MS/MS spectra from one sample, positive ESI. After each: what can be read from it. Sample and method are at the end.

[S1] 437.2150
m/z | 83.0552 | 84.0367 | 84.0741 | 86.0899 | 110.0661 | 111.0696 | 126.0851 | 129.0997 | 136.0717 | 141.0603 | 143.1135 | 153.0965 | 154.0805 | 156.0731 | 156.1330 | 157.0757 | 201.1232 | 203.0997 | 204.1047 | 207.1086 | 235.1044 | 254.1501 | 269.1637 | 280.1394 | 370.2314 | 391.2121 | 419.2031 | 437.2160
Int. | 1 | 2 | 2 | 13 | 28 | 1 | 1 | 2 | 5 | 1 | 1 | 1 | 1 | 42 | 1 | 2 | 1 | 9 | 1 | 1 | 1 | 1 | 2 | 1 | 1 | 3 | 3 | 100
C19H29N6O6+; most likely C19H30N6O7 as [M+H-H2O]+. No structure assigned. A better scan would help confirm this. (p = 0.84). RT = 39 s.
Chance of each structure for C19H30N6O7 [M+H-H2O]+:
- CCC(C)C(NC(=O)CNC(=O)C(N)CCC(=O)O)C(=O)NC(Cc1cnc[nH]1)C(=O)O (in silico): 0.11
- not listed: 0.89
Assigned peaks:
- 437.2160: C19H29N6O6+ precursor
- 419.2031: C19H27N6O5+ loss of H2O
- 136.0717: C3H10N3O3+

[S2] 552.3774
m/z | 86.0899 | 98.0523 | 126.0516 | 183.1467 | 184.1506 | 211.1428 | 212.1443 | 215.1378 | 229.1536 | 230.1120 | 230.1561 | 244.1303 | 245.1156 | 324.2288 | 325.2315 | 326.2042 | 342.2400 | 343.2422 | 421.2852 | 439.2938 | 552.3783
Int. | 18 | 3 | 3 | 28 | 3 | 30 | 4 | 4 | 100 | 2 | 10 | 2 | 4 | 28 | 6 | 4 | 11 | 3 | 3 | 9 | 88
C28H50N5O6+; most likely C28H49N5O6 as [M+H]+. No structure assigned. Likely class: Carboxylic acids and derivatives. (p = 0.88). RT = 168 s.
Chance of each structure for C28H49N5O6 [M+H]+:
- CCC(C)C(N)C(=O)N1CCCC1C(=O)NC(C(=O)N1CCCC1C(=O)NC(C(=O)O)C(C)CC)C(C)CC (in silico): 0.15
- CC(C)CC(N)C(=O)N1CCCC1C(=O)NC(CC(C)C)C(=O)N1CCCC1C(=O)NC(CC(C)C)C(=O)O: 0.05
- not listed: 0.80
Assigned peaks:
- 552.3783: C28H50N5O6+ precursor
- 439.2938: C27H39N2O3+ loss of CH11N3O3
- 245.1156: C15H17O3+
- 229.1536: C11H21N2O3+
- 215.1378: C10H19N2O3+
- 211.1428: C11H19N2O2+

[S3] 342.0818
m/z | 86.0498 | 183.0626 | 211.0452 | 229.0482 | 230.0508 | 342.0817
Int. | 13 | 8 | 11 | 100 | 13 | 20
Candidate ion formulas, none certain: C9H21NNaO9S+ (score 0.27, explains 82%). RT = 146 s

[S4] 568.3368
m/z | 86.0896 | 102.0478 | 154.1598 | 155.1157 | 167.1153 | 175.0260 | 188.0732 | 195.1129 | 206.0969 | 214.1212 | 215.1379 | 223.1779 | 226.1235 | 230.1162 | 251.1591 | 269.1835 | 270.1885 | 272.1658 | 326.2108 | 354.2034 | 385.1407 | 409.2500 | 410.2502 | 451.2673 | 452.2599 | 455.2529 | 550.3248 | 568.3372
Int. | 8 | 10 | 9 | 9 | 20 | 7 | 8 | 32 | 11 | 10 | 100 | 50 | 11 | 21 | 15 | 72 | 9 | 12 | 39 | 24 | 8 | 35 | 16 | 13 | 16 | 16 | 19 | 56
Neutral losses: H2O to 550.3248. Small ions: 154.1598 C10H20N+. RT = 190 s

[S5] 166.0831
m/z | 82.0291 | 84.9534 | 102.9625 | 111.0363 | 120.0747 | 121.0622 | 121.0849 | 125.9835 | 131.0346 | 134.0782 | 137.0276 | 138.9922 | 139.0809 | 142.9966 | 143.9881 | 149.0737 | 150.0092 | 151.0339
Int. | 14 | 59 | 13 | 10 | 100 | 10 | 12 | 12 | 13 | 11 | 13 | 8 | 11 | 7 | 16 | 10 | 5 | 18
Small ions: 121.0849 C5H13O3+. RT = 216 s

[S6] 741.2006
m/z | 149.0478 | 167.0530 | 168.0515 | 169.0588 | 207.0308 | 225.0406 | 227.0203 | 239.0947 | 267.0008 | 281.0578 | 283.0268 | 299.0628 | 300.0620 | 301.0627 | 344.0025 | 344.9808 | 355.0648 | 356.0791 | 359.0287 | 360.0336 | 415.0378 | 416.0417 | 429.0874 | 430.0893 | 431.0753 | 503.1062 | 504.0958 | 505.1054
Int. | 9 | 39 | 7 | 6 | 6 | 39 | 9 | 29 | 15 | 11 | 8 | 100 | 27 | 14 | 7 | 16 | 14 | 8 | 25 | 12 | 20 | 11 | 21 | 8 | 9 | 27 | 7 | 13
Reads as siloxane background ion. A better scan would help confirm this. (p = 0.93). RT = 504 s

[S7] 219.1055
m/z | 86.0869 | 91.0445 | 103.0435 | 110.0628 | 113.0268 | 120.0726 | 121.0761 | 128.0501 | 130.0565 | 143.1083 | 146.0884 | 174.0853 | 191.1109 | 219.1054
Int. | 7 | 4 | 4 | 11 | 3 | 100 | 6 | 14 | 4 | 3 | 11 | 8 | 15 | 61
Neutral losses: CO to 191.1109. RT = 137 s

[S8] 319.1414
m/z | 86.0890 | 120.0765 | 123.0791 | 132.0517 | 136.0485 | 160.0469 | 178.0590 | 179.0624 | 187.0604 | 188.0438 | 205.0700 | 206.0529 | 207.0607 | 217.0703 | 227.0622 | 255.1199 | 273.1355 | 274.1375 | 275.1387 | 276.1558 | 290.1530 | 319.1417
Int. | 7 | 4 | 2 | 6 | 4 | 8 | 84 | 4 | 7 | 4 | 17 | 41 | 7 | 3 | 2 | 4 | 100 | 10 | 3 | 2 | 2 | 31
C15H19N4O4+; most likely C15H18N4O4 as [M+H]+. No structure assigned. RT = 173 s

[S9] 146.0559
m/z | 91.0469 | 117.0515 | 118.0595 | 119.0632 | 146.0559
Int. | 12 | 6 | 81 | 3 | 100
Tentative composition C4H8N3O3+. Possibly formed in the source. RT = 48 s

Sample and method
Study organism: Homo sapiens
Instrument: maXis
Material: culture supernatant
Medium: tryptic soy broth
Strain: Corynebacterium sp. HFH0082
Setting: aerobic
Method: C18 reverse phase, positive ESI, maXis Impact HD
Extract: SPE, 100% methanol elution
Study: HMP cultures full set
Repository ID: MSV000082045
